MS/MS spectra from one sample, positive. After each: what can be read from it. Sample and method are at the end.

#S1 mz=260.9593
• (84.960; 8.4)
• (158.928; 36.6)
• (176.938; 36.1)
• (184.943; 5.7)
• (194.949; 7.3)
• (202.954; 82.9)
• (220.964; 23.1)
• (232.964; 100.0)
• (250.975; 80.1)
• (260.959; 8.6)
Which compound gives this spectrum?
Reads as inorganic or metal-containing ion. Estimated probability 0.80. Retention 0.3 min.

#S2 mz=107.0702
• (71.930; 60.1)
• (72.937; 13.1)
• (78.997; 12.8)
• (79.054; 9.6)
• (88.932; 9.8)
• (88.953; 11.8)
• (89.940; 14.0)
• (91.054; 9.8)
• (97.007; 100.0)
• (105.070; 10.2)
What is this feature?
Best ion formula, uncertain: C4H11O3+. This spectrum alone may not be enough to confirm it. Much of the strong signal is not assigned to this ion. Retention 0.6 min.

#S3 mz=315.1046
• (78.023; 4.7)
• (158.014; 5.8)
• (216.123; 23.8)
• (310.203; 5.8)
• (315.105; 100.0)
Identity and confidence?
Best ion formula, uncertain: C12H20NaO8+. Retention 1.6 min.

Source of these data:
Mass spectrometer: Q Exactive
Study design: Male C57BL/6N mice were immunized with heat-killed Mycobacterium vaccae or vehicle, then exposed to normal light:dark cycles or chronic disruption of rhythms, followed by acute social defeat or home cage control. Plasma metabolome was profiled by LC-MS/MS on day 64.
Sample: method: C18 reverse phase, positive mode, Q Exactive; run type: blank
Title: ONR Primary - plasma
